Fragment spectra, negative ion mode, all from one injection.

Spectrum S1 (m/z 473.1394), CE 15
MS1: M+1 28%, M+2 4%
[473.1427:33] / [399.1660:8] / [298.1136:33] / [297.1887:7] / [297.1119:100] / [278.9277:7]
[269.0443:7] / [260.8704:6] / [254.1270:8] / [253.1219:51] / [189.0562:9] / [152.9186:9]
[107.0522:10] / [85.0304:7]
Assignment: Candidate ion formulas, none certain: C23H25N2O7S- (88% of fragment height). Elutes at 251 s.

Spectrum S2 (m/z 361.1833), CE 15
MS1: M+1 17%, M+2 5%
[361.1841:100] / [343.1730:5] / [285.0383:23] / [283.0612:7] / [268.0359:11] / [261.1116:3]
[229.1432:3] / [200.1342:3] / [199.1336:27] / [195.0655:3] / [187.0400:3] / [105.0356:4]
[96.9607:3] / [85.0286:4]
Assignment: Precursor loses H2O to 343.1730, C5H8O4 to 229.1432. Elutes at 243 s.

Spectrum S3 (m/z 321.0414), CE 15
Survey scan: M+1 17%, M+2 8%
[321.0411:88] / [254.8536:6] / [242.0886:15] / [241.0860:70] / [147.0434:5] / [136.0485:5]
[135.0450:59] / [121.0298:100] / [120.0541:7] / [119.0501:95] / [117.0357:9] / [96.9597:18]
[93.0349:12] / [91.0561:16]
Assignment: Precursor loses SO3 to 241.0860. Peaks explained: 241.0860 C15H13O3-, 121.0298 C7H5O2-, 119.0501 C8H7O-. [M-H]- of C15H14O6S; a weak lead is O=S(=O)(O)Oc1ccc(C2COc3cc(O)ccc3C2)cc1 or something close to it. Elutes at 239 s.
Chance of each structure for C15H14O6S [M-H]-: 13% O=S(=O)(O)Oc1ccc(C2COc3cc(O)ccc3C2)cc1; 5% O=S(=O)(O)Oc1ccc2c(c1)OC(c1ccc(O)cc1)CC2 (in silico); 4% O=S(=O)(O)Oc1ccc(C2CCc3ccc(O)cc3O2)cc1 (in silico); 78% none of these

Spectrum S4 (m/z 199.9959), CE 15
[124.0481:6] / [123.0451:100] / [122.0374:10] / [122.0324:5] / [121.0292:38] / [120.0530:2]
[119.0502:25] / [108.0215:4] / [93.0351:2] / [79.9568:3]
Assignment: Reads as multiply charged ion. This ion alone may not settle the call. Elutes at 154 s.

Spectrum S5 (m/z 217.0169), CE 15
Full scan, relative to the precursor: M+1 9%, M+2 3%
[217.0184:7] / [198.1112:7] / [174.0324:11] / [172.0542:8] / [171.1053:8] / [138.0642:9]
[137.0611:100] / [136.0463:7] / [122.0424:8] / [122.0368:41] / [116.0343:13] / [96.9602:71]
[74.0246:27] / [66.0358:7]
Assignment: Precursor loses SO3 to 137.0611. Candidate ion formulas, none certain: C8H9O5S- (41% of fragment height). The first would be C8H10O5S as [M-H]-. Elutes at 215 s.

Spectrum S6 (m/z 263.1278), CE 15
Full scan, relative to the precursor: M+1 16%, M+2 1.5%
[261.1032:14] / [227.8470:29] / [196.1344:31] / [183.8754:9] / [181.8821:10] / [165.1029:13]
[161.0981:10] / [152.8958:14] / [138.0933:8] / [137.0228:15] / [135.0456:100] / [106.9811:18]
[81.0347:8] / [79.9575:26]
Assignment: Composition C15H19O4-; not identified further. This scan alone may not settle the call. Elutes at 273 s.

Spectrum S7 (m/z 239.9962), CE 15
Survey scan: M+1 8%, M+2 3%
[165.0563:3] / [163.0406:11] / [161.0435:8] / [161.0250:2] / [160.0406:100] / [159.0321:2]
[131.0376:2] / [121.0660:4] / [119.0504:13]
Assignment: Precursor loses SO3 to 160.0406. Candidate ion formulas, none certain: C9H6NO5S- (54% of fragment height). The first would be C9H7NO5S as [M-H]-. Elutes at 133 s.

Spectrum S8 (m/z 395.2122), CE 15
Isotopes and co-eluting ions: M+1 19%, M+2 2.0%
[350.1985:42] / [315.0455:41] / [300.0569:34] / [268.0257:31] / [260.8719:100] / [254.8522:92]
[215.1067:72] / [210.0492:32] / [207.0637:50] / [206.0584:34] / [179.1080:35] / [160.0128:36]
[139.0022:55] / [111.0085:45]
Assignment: No confident match or formula. Elutes at 264 s.

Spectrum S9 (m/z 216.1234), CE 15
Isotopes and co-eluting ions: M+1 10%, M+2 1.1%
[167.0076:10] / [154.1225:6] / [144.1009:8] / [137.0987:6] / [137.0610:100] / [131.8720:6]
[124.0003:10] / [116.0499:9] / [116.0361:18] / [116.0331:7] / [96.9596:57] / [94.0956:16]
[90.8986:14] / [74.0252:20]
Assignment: Not annotated. Elutes at 216 s.

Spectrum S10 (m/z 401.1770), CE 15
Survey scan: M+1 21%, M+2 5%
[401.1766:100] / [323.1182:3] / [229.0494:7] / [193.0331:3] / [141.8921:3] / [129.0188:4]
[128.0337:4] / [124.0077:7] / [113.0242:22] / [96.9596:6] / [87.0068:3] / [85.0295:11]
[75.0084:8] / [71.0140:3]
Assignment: Candidate ion formulas, none certain: C18H29N2O6S- (88% of fragment height). Elutes at 147 s.

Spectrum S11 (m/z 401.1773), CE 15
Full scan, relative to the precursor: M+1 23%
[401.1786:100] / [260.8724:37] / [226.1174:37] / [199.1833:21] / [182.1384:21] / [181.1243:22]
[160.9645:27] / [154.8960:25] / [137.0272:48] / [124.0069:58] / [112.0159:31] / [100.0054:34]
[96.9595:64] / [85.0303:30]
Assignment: No confident match or formula. Elutes at 235 s.

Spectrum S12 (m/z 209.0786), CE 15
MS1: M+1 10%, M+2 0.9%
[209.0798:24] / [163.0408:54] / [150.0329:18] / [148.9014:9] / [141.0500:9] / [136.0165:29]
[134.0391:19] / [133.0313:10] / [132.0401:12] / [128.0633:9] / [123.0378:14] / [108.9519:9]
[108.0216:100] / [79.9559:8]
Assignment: Ion formula probably C9H14NaO4-. This ion alone may not settle the call. Elutes at 228 s.

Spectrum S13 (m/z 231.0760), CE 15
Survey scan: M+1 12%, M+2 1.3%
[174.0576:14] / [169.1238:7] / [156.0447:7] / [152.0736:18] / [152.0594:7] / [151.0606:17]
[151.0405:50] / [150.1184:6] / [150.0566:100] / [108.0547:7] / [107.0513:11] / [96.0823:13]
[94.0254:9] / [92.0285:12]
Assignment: Candidate ion formulas, none certain: C12H11N2O3- (61% of fragment height). Elutes at 159 s.

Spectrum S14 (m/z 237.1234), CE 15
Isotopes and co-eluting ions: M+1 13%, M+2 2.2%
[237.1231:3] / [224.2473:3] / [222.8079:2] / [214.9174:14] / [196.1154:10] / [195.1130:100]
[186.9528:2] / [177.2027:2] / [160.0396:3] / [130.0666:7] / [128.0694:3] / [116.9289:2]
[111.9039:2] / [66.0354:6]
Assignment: Precursor loses C2H2O to 195.1130. Candidate ion formulas, none certain: C12H17N2O3- (38% of fragment height). Elutes at 225 s.

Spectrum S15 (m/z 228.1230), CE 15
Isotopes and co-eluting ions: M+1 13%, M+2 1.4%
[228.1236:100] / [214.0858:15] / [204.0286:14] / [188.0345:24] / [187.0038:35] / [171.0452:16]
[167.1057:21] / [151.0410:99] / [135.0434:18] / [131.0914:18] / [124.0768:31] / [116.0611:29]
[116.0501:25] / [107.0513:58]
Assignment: Unassigned. Elutes at 190 s.

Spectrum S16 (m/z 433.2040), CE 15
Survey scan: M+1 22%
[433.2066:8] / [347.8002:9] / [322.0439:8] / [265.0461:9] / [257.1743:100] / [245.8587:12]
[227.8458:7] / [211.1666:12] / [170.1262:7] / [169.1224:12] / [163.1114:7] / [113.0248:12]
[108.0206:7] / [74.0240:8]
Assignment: Precursor loses C6H8O6 to 257.1743. Ion formula probably C20H33O10-. This ion alone may not settle the call. Elutes at 276 s.

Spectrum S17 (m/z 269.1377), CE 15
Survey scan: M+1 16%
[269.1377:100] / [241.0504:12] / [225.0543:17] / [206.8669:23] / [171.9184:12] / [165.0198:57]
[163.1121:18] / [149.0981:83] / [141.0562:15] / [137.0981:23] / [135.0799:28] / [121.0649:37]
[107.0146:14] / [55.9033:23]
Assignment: Candidate ion formulas, none certain: C14H21O5- (40% of fragment height). Elutes at 250 s.

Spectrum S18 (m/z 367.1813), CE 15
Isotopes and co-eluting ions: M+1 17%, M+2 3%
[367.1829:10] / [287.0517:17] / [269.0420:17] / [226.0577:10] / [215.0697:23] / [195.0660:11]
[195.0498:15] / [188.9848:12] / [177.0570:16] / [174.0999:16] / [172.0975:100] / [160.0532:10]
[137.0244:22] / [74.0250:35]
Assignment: Candidate ion formulas, none certain: C17H27N4O3S- (67% of fragment height). Elutes at 185 s.

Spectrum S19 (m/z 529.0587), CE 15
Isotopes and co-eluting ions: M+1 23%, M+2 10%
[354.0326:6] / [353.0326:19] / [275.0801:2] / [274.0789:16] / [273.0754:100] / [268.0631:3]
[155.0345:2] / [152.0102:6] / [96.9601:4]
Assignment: Candidate ion formulas, none certain: C19H17N2O16- (85% of fragment height). Elutes at 218 s.

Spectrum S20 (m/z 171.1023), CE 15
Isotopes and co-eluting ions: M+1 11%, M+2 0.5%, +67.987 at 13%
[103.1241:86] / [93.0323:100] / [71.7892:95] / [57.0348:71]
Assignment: Ion formula probably C9H15O3-. Some main peaks are unassigned, so the spectrum may be mixed. Elutes at 249 s.

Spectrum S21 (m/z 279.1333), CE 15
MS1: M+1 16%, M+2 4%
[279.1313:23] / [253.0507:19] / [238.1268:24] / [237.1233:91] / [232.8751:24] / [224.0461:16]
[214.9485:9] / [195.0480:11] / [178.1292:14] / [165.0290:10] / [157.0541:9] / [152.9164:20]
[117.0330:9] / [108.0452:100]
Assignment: Precursor loses C2H2O to 237.1233. Candidate ion formulas, none certain: C14H19N2O4- (31% of fragment height). Elutes at 247 s.

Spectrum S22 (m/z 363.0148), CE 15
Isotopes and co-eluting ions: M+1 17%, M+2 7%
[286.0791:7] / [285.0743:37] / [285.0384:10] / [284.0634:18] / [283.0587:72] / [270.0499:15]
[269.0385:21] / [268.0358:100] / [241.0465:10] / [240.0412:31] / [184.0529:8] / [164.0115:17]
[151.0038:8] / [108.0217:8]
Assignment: Precursor loses SO3 to 283.0587. Composition C16H11O8S-; not identified further. This scan alone may not settle the call. Elutes at 189 s.

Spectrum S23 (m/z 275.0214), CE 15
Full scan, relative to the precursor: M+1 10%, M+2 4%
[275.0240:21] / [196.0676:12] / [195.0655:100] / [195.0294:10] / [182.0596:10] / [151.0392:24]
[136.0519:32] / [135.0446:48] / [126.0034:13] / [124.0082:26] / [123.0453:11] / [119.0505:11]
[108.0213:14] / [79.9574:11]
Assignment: Precursor loses SO3 to 195.0655. [M-H]- of C10H12O7S; a weak lead is Dihydro-ferulic acid sulfate, COc1cc(CCC(=O)O)ccc1OS(=O)(=O)O or something close to it. Elutes at 129 s.
Chance of each structure for C10H12O7S [M-H]-: 23% Dihydro-ferulic acid sulfate, COc1cc(CCC(=O)O)ccc1OS(=O)(=O)O; 9% COc1ccc(CCC(=O)O)cc1OS(=O)(=O)O; 68% none of these

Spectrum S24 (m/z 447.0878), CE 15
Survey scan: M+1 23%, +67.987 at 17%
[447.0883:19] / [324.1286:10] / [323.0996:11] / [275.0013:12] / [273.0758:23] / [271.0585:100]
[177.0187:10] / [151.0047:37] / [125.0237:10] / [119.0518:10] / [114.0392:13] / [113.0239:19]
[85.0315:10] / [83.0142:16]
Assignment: Precursor loses C6H8O6 to 271.0585. Candidate ion formulas, none certain: C20H19N2O8S- (88% of fragment height). Elutes at 194 s.

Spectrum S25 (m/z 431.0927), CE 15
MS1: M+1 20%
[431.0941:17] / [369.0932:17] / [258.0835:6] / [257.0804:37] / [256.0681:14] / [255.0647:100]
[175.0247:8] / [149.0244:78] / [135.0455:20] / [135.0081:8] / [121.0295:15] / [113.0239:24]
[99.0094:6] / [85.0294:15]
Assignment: Candidate ion formulas, none certain: C16H19N2O12- (100% of fragment height); C20H19N2O7S- (100% of fragment height). Elutes at 157 s.

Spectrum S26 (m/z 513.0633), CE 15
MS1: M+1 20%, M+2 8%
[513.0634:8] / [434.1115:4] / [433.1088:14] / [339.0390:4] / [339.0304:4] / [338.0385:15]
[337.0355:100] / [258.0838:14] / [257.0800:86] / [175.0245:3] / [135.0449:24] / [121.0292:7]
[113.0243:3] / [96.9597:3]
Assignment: Precursor loses SO3 to 433.1088. Candidate ion formulas, none certain: C20H21N2O10S2- (100% of fragment height); C15H23N4O10P2S- (100% of fragment height). Elutes at 152 s.

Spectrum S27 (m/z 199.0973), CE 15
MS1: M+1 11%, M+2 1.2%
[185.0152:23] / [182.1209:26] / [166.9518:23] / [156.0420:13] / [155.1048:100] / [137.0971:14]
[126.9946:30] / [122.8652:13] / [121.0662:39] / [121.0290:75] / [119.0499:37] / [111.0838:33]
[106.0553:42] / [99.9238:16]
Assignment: Ion formula probably C10H15O4-. The call may need more than this one scan. Elutes at 284 s.

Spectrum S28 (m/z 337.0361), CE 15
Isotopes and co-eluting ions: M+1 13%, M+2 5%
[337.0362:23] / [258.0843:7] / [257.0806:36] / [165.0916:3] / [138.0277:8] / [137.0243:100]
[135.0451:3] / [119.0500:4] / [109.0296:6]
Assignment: Precursor loses SO3 to 257.0806. Fragments: 257.0806 C15H13O4-, 137.0243 C7H5O3-, 119.0500 C8H7O-, 109.0296 C6H5O2-. Ion C15H13O7S-, likely [M-H]- of C15H14O7S; structure open. Elutes at 212 s.

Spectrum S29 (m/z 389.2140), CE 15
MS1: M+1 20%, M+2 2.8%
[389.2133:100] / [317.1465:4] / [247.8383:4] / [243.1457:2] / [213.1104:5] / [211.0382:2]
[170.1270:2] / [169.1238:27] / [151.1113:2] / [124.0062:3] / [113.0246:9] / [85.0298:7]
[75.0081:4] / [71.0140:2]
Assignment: Unknown. Elutes at 226 s.

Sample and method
Mass spectrometer: Waters SYNAPT G2-S
